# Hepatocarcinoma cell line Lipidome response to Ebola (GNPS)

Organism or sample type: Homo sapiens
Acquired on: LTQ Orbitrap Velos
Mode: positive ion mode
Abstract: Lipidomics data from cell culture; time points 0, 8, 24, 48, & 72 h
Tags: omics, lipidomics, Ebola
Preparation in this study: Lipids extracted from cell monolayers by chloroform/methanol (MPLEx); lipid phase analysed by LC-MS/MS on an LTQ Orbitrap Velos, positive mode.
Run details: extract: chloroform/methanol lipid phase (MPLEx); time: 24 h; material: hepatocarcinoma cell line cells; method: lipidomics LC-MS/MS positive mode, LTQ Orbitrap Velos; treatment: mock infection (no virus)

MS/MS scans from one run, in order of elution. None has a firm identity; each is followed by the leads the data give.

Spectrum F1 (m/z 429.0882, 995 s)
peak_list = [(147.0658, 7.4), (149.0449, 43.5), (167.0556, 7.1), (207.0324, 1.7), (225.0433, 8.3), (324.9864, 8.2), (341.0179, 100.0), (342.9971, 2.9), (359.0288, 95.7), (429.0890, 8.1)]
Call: Likely siloxane background ion. (p = 0.95)

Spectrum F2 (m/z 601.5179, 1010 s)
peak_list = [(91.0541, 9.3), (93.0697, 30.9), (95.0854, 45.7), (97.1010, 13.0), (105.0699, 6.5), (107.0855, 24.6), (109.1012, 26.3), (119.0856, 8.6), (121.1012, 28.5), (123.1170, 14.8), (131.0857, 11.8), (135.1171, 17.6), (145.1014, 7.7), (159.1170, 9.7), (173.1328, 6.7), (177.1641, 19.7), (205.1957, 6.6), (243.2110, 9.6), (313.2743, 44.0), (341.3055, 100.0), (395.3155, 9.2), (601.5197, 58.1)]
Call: Ion formula probably C39H69O4+.
Peak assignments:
- m/z 601.5197 precursor
- m/z 395.3155 C24H43O4+
- m/z 341.3055 C21H41O3+
- m/z 313.2743 C19H37O3+
- m/z 243.2110 C18H27+
- m/z 205.1957 C15H25+
- m/z 177.1641 C13H21+
- m/z 173.1328 C13H17+
- m/z 159.1170 C12H15+
- m/z 145.1014 C11H13+
- m/z 135.1171 C10H15+
- m/z 131.0857 C10H11+
- m/z 123.1170 C9H15+
- m/z 121.1012 C9H13+
- m/z 119.0856 C9H11+
- m/z 109.1012 C8H13+
- m/z 107.0855 C8H11+
- m/z 105.0699 C8H9+
- m/z 97.1010 C7H13+
- m/z 95.0854 C7H11+
- m/z 93.0697 C7H9+
- m/z 91.0541 C7H7+

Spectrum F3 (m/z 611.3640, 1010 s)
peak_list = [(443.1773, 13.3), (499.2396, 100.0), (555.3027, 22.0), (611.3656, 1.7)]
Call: Ion formula probably C40H52O3P+. Class: Benzene and substituted derivatives. (p = 0.66).
Peak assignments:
- m/z 611.3656 precursor
- m/z 555.3027 C36H44O3P+ loss of C4H8
- m/z 499.2396 C32H36O3P+ loss of C8H16
- m/z 443.1773 C28H28O3P+ loss of C12H24
Candidates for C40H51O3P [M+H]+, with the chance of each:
- CC(C)(C)c1ccc(OP(Oc2ccc(-c3ccccc3)cc2)Oc2ccc(C(C)(C)C)cc2C(C)(C)C)c(C(C)(C)C)c1 (in silico): 0.10
- none of these: 0.90

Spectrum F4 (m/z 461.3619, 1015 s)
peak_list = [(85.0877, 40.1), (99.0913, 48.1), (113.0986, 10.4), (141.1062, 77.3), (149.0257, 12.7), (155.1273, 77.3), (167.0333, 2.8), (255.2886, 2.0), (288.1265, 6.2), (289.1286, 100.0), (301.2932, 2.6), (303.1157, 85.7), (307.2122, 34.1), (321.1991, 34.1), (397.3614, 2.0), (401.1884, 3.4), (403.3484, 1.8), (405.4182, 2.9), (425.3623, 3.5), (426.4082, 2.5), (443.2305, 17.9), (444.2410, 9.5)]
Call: Ion formula probably C29H49O4+. A better scan would help confirm this. Some main peaks are unassigned, so the spectrum may be mixed.

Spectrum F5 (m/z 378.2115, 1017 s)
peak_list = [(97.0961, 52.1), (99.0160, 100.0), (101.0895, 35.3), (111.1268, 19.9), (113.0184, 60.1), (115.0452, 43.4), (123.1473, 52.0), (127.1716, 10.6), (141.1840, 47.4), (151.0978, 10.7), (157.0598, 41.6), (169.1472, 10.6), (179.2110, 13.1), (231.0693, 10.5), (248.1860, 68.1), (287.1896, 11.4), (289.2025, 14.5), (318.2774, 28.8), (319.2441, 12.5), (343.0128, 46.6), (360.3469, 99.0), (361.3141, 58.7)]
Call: Low-mass fragments fit 151.0978 C7H11N4+.

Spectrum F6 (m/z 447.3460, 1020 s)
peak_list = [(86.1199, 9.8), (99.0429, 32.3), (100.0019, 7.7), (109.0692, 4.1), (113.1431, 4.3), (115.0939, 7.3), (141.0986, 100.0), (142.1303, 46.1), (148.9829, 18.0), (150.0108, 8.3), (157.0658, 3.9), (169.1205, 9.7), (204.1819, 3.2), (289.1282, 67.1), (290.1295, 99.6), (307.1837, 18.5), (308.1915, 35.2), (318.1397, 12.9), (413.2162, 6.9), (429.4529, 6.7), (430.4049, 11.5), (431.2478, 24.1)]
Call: Ion formula probably C28H47O4+. A better scan would help confirm this. Some main peaks are unassigned, so the spectrum may be mixed.

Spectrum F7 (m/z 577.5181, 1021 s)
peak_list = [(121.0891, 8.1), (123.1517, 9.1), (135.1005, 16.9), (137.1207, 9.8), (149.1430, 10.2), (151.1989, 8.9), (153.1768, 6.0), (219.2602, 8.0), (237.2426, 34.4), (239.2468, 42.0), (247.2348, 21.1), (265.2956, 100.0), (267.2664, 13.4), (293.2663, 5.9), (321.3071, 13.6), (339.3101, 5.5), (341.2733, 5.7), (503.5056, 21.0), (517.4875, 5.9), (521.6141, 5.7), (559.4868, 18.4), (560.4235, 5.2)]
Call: Ion formula probably C37H69O4+. A better scan would help confirm this. Some main peaks are unassigned, so the spectrum may be mixed.

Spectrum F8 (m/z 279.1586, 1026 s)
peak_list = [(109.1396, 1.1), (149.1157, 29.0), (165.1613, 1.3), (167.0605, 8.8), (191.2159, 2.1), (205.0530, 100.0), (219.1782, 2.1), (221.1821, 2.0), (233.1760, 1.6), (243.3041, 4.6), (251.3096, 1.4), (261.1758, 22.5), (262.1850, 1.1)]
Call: Composition C16H23O4+; not identified further. A better scan would help confirm this. Some main peaks are unassigned, so the spectrum may be mixed.

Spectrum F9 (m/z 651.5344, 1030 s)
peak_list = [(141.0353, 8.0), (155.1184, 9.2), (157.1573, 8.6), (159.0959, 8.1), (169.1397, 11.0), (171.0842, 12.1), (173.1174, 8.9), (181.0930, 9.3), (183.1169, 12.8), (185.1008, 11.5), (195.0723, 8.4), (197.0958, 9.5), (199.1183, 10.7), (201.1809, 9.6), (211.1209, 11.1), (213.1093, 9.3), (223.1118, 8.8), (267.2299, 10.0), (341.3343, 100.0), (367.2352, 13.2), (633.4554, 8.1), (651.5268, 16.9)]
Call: Composition C43H71O4+; not identified further. A better scan would help confirm this. Some main peaks are unassigned, so the spectrum may be mixed.

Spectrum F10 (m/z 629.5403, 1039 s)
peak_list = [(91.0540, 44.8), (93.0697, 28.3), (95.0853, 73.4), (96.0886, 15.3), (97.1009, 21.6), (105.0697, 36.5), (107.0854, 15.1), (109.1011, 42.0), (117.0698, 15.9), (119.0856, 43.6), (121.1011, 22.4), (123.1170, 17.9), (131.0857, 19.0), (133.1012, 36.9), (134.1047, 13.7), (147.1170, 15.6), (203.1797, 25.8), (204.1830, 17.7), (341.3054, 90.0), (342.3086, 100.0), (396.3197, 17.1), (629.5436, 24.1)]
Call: Low-mass fragments fit 147.1170 C11H15+, 133.1012 C10H13+, 131.0857 C10H11+, 123.1170 C9H15+, 121.1011 C9H13+, 119.0856 C9H11+, 117.0698 C9H9+, 109.1011 C8H13+, 107.0854 C8H11+, 105.0697 C8H9+, 97.1009 C7H13+, 95.0853 C7H11+, 93.0697 C7H9+, 91.0540 C7H7+. Possible markers: 91.0540 (benzyl or tropylium).

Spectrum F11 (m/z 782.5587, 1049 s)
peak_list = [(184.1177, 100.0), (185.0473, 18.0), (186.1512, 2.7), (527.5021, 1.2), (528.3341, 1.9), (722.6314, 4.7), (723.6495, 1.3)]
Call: Ion formula probably C44H79NO8P+. The selected precursor is its M+2 isotope peak.

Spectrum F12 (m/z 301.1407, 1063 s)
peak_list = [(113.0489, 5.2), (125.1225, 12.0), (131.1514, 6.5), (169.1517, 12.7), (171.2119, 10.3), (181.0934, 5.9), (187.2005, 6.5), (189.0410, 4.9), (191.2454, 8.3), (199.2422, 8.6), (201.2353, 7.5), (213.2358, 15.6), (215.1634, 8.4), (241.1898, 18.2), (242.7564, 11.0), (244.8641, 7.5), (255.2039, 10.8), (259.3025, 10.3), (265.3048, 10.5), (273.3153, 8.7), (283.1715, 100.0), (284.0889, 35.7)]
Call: Composition C16H22NaO4+; not identified further. This ion alone may not settle the call. Some main peaks are unassigned, so the spectrum may be mixed.

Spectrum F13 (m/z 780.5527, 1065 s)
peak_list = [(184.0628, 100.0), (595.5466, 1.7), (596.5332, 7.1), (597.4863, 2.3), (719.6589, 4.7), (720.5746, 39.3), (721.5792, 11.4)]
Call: Ion formula probably C44H79NO8P+. A better scan would help confirm this. Some main peaks are unassigned, so the spectrum may be mixed.

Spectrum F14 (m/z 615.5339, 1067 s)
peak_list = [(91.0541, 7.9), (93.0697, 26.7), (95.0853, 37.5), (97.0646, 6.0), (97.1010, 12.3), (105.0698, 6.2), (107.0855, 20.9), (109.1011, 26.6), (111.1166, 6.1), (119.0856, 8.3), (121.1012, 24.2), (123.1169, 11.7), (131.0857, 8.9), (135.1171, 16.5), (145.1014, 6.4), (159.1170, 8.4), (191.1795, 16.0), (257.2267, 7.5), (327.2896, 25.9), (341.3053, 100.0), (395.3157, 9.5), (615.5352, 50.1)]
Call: Ion formula probably C40H71O4+. Class: Glycerolipids. (p = 0.87).
Peak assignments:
- m/z 615.5352 precursor
- m/z 395.3157 C24H43O4+
- m/z 341.3053 C21H41O3+
- m/z 327.2896 C20H39O3+
- m/z 257.2267 C19H29+
- m/z 191.1795 C14H23+
- m/z 159.1170 C12H15+
- m/z 145.1014 C11H13+
- m/z 135.1171 C10H15+
- m/z 131.0857 C10H11+
- m/z 123.1169 C9H15+
- m/z 121.1012 C9H13+
- m/z 119.0856 C9H11+
- m/z 111.1166 C8H15+
- m/z 109.1011 C8H13+
- m/z 107.0855 C8H11+
- m/z 105.0698 C8H9+
- m/z 97.1010 C7H13+
- m/z 97.0646 C6H9O+
- m/z 95.0853 C7H11+
- m/z 93.0697 C7H9+
- m/z 91.0541 C7H7+

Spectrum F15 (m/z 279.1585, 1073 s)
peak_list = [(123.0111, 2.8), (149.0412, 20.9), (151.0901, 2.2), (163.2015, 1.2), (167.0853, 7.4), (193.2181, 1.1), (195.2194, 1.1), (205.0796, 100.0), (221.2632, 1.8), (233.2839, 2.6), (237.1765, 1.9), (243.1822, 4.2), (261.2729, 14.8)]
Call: Composition C16H23O4+; not identified further. A better scan would help confirm this. Some main peaks are unassigned, so the spectrum may be mixed.

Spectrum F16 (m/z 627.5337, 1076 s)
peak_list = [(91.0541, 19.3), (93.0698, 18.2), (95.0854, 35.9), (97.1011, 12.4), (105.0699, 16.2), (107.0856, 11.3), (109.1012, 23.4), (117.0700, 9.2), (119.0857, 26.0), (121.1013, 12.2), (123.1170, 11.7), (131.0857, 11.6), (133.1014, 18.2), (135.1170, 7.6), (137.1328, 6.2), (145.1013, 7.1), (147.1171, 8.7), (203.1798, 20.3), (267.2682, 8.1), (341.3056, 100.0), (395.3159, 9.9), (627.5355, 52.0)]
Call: Ion formula probably C41H71O4+.
Peak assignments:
- m/z 627.5355 precursor
- m/z 395.3159 C24H43O4+
- m/z 341.3056 C21H41O3+
- m/z 267.2682 C18H35O+
- m/z 203.1798 C15H23+
- m/z 147.1171 C11H15+
- m/z 145.1013 C11H13+
- m/z 137.1328 C10H17+
- m/z 135.1170 C10H15+
- m/z 133.1014 C10H13+
- m/z 131.0857 C10H11+
- m/z 123.1170 C9H15+
- m/z 121.1013 C9H13+
- m/z 119.0857 C9H11+
- m/z 117.0700 C9H9+
- m/z 109.1012 C8H13+
- m/z 107.0856 C8H11+
- m/z 105.0699 C8H9+
- m/z 97.1011 C7H13+
- m/z 95.0854 C7H11+
- m/z 93.0698 C7H9+
- m/z 91.0541 C7H7+

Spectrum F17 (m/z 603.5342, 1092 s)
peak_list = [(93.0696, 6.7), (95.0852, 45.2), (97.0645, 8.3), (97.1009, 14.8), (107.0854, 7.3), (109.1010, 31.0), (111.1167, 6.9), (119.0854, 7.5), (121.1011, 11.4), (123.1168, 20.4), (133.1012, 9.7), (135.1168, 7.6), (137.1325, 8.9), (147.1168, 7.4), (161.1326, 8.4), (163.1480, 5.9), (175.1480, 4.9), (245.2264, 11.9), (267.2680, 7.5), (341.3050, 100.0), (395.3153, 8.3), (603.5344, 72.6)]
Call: Ion formula probably C39H71O4+.
Peak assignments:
- m/z 603.5344 precursor
- m/z 395.3153 C24H43O4+
- m/z 341.3050 C21H41O3+
- m/z 267.2680 C18H35O+
- m/z 245.2264 C18H29+
- m/z 175.1480 C13H19+
- m/z 163.1480 C12H19+
- m/z 161.1326 C12H17+
- m/z 147.1168 C11H15+
- m/z 137.1325 C10H17+
- m/z 135.1168 C10H15+
- m/z 133.1012 C10H13+
- m/z 123.1168 C9H15+
- m/z 121.1011 C9H13+
- m/z 119.0854 C9H11+
- m/z 111.1167 C8H15+
- m/z 109.1010 C8H13+
- m/z 107.0854 C8H11+
- m/z 97.1009 C7H13+
- m/z 97.0645 C6H9O+
- m/z 95.0852 C7H11+
- m/z 93.0696 C7H9+

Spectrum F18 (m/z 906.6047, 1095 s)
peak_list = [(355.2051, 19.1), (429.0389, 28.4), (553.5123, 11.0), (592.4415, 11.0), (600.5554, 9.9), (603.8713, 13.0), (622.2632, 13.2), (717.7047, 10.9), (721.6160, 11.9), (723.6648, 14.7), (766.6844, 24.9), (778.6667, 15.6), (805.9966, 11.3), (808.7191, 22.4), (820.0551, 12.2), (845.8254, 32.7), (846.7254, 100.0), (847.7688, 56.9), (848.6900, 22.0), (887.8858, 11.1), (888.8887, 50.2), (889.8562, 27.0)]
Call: Ion formula probably C47H89NO13P+. Some main peaks are unassigned, so the spectrum may be mixed.

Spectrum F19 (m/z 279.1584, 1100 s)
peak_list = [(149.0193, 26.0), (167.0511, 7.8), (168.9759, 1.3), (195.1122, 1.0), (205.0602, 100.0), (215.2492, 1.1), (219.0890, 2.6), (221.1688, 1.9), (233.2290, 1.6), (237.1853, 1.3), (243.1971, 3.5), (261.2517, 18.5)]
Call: Composition C16H23O4+; not identified further. A better scan would help confirm this. Some main peaks are unassigned, so the spectrum may be mixed.

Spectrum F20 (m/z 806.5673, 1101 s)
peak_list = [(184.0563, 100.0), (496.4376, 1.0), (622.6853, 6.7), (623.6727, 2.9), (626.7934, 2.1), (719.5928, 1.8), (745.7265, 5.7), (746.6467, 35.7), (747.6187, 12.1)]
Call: Ion formula probably C46H81NO8P+. A better scan would help confirm this.

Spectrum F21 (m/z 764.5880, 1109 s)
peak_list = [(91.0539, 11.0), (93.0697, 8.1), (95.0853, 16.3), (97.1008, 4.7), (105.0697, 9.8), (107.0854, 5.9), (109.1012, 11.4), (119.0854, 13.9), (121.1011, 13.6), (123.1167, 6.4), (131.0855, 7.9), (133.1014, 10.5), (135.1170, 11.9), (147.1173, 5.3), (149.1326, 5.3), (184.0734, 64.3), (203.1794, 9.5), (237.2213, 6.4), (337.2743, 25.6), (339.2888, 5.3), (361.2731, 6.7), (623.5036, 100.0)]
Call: Low-mass fragments fit 149.1326 C11H17+, 147.1173 C11H15+, 135.1170 C10H15+, 133.1014 C10H13+, 131.0855 C10H11+, 123.1167 C9H15+, 121.1011 C9H13+, 119.0854 C9H11+, 109.1012 C8H13+, 107.0854 C8H11+, 105.0697 C8H9+, 95.0853 C7H11+, 93.0697 C7H9+, 91.0539 C7H7+.

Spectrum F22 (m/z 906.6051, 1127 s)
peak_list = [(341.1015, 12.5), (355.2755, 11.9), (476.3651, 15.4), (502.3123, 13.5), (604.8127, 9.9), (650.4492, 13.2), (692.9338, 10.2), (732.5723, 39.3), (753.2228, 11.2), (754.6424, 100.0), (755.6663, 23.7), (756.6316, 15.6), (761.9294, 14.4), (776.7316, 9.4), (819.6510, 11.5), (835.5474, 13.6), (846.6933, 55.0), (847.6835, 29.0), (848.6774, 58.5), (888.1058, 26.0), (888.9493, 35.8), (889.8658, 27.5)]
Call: Ion formula probably C47H89NO13P+. A better scan would help confirm this.
